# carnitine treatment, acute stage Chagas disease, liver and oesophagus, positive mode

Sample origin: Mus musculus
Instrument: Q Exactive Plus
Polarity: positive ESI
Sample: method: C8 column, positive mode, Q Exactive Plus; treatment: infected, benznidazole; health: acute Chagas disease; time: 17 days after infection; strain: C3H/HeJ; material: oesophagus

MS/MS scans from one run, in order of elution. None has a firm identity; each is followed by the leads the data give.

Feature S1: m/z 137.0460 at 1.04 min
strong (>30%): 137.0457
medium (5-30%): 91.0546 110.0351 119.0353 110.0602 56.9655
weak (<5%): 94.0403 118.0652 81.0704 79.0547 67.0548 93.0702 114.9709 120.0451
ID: C5H5N4O+; most likely C5H4N4O as [M+H]+. No structure assigned.

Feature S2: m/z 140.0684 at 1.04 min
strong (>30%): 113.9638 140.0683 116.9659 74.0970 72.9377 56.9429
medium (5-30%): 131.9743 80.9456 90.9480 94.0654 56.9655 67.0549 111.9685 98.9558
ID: Likely inorganic or metal-containing ion. This scan alone may not settle the call. Confidence 0.78.

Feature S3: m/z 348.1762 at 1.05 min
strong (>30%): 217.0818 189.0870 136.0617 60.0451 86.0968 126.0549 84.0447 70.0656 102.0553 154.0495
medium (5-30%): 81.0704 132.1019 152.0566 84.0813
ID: [M+H]+ of C14H25N3O7; a weak lead is Ser-Glu-Ile, CCC(C)C(NC(=O)C(CCC(=O)O)NC(=O)C(N)CO)C(=O)O or something close to it. Confidence 0.51.
Candidates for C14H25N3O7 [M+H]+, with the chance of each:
Ser-Glu-Ile, CCC(C)C(NC(=O)C(CCC(=O)O)NC(=O)C(N)CO)C(=O)O, p=12%
Ser-Glu-Leu, CC(C)CC(NC(=O)C(CCC(=O)O)NC(=O)C(N)CO)C(=O)O, p=12%
other, p=76%
Assigned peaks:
217.0818: C8H13N2O5+
189.0870: C7H13N2O4+
154.0495: C7H8NO3+
152.0566: C4H10NO5+
132.1019: C6H14NO2+
126.0549: C6H8NO2+
102.0553: C4H8NO2+
86.0968: C5H12N+
84.0813: C5H10N+
84.0447: C4H6NO+
81.0704: C6H9+
70.0656: C4H8N+
60.0451: C2H6NO+

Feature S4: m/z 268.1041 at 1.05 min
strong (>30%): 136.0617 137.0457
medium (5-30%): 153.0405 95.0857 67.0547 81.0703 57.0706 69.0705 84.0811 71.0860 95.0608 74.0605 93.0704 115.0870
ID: Best ion formula, uncertain: C10H14N5O4+. Confidence 0.84.
Candidates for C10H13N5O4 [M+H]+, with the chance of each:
Adenosine, Nc1ncnc2c1ncn2C1OC(CO)C(O)C1O, p=26%
2-(hydroxymethyl)-5-(2-imino-1H-purin-9-yl)oxolane-3,4-diol, N=c1nc2c(c[nH]1)ncn2C1OC(CO)C(O)C1O, p=6%
2-(6-aminopurin-9-yl)oxane-3,4,5-triol, Nc1ncnc2c1ncn2C1OCC(O)C(O)C1O, p=3%
other, p=65%
Assigned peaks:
153.0405: C5H5N4O2+
137.0457: C5H5N4O+
136.0617: C5H6N5+
115.0870: C5H11N2O+
95.0857: C7H11+
95.0608: C5H7N2+
93.0704: C7H9+
84.0811: C5H10N+
81.0703: C6H9+
74.0605: C3H8NO+
71.0860: C5H11+
69.0705: C5H9+
67.0547: C5H7+
57.0706: C4H9+

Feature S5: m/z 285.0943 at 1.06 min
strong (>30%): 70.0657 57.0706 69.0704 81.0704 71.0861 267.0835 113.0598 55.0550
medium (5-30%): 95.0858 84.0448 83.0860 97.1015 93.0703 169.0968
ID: By mass alone: 113.0598 C6H9O2+, 97.1015 C7H13+, 95.0858 C7H11+, 93.0703 C7H9+, 84.0448 C4H6NO+, 83.0860 C6H11+, 81.0704 C6H9+, 71.0861 C5H11+, 70.0657 C4H8N+, 69.0704 C5H9+, 57.0706 C4H9+, 55.0550 C4H7+. Often a marker: 84.0448 (glutamate or glutamine fragment), 70.0657 (proline immonium); isomers are possible.

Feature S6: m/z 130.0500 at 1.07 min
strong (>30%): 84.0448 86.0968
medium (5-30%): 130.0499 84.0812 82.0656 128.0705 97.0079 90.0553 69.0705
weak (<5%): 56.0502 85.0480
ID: [M+H]+ of C5H7NO3; probably Pyroglutamic acid, O=C1CCC(C(=O)O)N1 or a near isomer. Class: Carboxylic acids and derivatives. Confidence 0.77.
Candidates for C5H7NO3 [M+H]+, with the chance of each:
Pyroglutamic acid, O=C1CCC(C(=O)O)N1, p=39%
4-hydroxy-2,3-dihydro-1H-pyrrole-2-carboxylic acid, O=C(O)C1CC(O)=CN1, p=3%
other, p=58%
Assigned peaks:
130.0499: C5H8NO3+ (precursor)
84.0448: C4H6NO+
56.0502: C3H6N+

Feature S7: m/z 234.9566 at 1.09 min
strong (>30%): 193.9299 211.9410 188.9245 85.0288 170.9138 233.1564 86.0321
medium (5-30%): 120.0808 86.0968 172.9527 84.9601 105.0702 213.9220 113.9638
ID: Likely inorganic or metal-containing ion. This scan alone may not settle the call. Confidence 0.78.

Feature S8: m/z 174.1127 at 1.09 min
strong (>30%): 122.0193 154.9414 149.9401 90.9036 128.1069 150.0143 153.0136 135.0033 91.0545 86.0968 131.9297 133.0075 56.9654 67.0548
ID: Best ion formula, uncertain: C8H16NO3+. Some main peaks are unassigned, so the spectrum may be mixed.

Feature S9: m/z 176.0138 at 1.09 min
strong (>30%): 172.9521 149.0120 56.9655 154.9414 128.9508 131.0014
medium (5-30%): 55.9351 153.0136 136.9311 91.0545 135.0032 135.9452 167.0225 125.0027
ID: Likely inorganic or metal-containing ion. This scan alone may not settle the call. Confidence 0.70.

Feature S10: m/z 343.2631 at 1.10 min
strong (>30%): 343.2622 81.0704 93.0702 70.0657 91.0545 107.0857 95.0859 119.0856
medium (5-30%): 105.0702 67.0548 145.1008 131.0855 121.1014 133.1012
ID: By mass alone: 145.1008 C11H13+, 133.1012 C10H13+, 131.0855 C10H11+, 121.1014 C9H13+, 119.0856 C9H11+, 107.0857 C8H11+, 105.0702 C8H9+, 95.0859 C7H11+, 93.0702 C7H9+, 91.0545 C7H7+, 81.0704 C6H9+, 70.0657 C4H8N+, 67.0548 C5H7+. Often a marker: 91.0545 (benzyl or tropylium), 70.0657 (proline immonium); isomers are possible.

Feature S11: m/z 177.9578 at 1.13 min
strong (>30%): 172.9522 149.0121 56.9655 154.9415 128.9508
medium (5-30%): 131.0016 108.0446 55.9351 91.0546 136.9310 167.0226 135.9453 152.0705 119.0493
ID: Likely metal adduct ion. Confidence 0.64.

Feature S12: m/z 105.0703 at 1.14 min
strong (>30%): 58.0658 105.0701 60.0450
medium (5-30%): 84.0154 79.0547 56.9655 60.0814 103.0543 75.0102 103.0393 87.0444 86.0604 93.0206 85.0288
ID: By mass alone: 103.0543 C8H7+, 79.0547 C6H7+.

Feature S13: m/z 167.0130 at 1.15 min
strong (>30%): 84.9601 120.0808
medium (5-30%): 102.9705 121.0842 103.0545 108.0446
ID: Probably not a sample metabolite as such: calcium adduct ion, CaC5H7N2O2+. This scan alone may not settle the call. Confidence 0.82.

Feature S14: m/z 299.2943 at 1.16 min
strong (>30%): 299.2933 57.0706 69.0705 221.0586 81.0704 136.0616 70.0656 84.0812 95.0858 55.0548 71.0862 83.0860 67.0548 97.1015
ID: By mass alone: 97.1015 C7H13+, 95.0858 C7H11+, 84.0812 C5H10N+, 83.0860 C6H11+, 81.0704 C6H9+, 71.0862 C5H11+, 70.0656 C4H8N+, 69.0705 C5H9+, 67.0548 C5H7+, 57.0706 C4H9+, 55.0548 C4H7+. Often a marker: 84.0812 (lysine or pipecolate immonium), 70.0656 (proline immonium); isomers are possible.

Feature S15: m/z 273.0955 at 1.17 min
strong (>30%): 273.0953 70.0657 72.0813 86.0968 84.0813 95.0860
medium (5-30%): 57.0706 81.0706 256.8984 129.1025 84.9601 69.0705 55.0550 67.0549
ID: By mass alone: 95.0860 C7H11+, 86.0968 C5H12N+, 84.0813 C5H10N+, 81.0706 C6H9+, 72.0813 C4H10N+, 70.0657 C4H8N+, 69.0705 C5H9+, 67.0549 C5H7+, 57.0706 C4H9+, 55.0550 C4H7+. Often a marker: 86.0968 (leucine or isoleucine immonium), 84.0813 (lysine or pipecolate immonium), 70.0657 (proline immonium); isomers are possible.

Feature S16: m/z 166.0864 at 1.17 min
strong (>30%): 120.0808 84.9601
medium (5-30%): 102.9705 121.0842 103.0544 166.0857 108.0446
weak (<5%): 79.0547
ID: C9H12NO2+; most likely C9H11NO2 as [M+H]+. No structure assigned. Some main peaks are unassigned, so the spectrum may be mixed.

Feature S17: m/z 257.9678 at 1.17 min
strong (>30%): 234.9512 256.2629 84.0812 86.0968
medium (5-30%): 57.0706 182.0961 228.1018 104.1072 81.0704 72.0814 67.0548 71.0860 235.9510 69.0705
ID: Likely inorganic or metal-containing ion. This scan alone may not settle the call. Confidence 0.77.

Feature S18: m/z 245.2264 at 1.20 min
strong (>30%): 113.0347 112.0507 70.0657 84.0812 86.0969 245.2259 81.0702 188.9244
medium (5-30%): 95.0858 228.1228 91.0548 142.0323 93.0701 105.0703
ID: By mass alone: 105.0703 C8H9+, 95.0858 C7H11+, 93.0701 C7H9+, 91.0548 C7H7+, 81.0702 C6H9+. Often a marker: 91.0548 (benzyl or tropylium); isomers are possible.

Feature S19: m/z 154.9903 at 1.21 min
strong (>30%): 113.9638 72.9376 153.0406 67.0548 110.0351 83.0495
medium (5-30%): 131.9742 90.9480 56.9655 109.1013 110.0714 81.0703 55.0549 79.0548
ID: Probably not a sample metabolite as such: iron adduct ion, FeC4H7N2O+. Confidence 0.94.

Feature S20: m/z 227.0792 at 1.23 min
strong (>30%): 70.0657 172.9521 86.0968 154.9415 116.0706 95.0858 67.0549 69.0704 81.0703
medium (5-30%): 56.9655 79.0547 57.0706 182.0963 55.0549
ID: By mass alone: 116.0706 C5H10NO2+, 95.0858 C7H11+, 86.0968 C5H12N+, 81.0703 C6H9+, 79.0547 C6H7+, 70.0657 C4H8N+, 69.0704 C5H9+, 67.0549 C5H7+, 57.0706 C4H9+, 55.0549 C4H7+. Often a marker: 86.0968 (leucine or isoleucine immonium), 70.0657 (proline immonium); isomers are possible.

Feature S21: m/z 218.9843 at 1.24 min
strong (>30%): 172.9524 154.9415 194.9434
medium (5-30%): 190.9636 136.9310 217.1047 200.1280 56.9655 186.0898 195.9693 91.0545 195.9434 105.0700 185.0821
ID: Likely inorganic or metal-containing ion. This scan alone may not settle the call. Confidence 0.78.

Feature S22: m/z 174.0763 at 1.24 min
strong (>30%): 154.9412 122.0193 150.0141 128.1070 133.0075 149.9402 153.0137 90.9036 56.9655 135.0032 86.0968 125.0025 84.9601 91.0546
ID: Best ion formula, uncertain: C7H12NO4+. This scan alone may not settle the call. Some main peaks are unassigned, so the spectrum may be mixed.

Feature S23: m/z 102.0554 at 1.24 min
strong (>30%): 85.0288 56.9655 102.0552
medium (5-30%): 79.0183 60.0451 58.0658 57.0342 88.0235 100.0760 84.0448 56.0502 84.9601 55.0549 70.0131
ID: C4H8NO2+; most likely C4H7NO2 as [M+H]+. No structure assigned. Confidence 0.85.
Candidates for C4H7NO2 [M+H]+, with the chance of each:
Acetoacetamide, CC(=O)CC(N)=O, p=21%
4-aminooxolan-2-one, NC1COC(=O)C1, p=11%
Diacetamide, CC(=O)NC(C)=O, p=6%
5-aminooxolan-2-one, NC1CCC(=O)O1, p=4%
other, p=58%
Assigned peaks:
102.0552: C4H8NO2+ (precursor)
85.0288: C4H5O2+
84.0448: C4H6NO+
60.0451: C2H6NO+
58.0658: C3H8N+
57.0342: C3H5O+
56.0502: C3H6N+

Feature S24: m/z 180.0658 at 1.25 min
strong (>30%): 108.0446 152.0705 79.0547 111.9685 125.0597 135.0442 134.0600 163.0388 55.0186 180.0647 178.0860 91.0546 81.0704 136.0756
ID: Best ion formula, uncertain: C9H10NO3+. Confidence 0.89.
Candidates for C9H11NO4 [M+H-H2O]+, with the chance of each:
dopa, NC(Cc1ccc(O)c(O)c1)C(=O)O, p=14%
other, p=86%
Assigned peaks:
180.0647: C9H10NO3+ (precursor)
163.0388: C9H7O3+
152.0705: C8H10NO2+
136.0756: C8H10NO+
135.0442: C8H7O2+
134.0600: C8H8NO+
125.0597: C7H9O2+
108.0446: C6H6NO+
91.0546: C7H7+
81.0704: C6H9+
79.0547: C6H7+
55.0186: C3H3O+

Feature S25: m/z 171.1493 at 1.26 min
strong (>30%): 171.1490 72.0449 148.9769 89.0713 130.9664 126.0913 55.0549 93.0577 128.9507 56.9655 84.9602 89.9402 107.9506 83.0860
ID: Best ion formula, uncertain: C9H19N2O+.

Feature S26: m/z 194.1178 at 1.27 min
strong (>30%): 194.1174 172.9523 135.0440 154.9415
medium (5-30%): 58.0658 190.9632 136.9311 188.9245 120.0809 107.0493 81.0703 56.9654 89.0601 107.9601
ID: C11H16NO2+; most likely C11H15NO2 as [M+H]+. No structure assigned.

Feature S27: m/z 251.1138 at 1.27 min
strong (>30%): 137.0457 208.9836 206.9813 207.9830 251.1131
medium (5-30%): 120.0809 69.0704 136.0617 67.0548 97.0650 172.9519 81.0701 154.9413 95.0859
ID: Best ion formula, uncertain: C11H15N4O3+. This scan alone may not settle the call.

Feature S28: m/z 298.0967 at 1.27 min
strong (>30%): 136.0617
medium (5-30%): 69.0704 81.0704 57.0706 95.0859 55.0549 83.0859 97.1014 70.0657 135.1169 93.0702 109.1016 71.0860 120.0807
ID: [M+H]+ of C11H15N5O3S, probably 5'-methylthioadenosine, CSCC1OC(n2cnc3c(N)ncnc32)C(O)C1O. Confidence 0.80.
Candidates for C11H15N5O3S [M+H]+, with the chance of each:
5'-methylthioadenosine, CSCC1OC(n2cnc3c(N)ncnc32)C(O)C1O, p=80%
other, p=20%
Assigned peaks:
136.0617: C5H6N5+ protonated adenine
120.0807: C8H10N+
109.1016: C8H13+
97.1014: C7H13+
95.0859: C7H11+
93.0702: C7H9+
83.0859: C6H11+
81.0704: C6H9+
71.0860: C5H11+
70.0657: C4H8N+
69.0704: C5H9+
57.0706: C4H9+
55.0549: C4H7+

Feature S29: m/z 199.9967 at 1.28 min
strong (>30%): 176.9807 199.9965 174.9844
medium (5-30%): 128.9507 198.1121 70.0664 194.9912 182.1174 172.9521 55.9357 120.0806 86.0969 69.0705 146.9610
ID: Probably not a sample metabolite as such: iron adduct ion, FeC2H9N4O2Na+. Confidence 0.93.
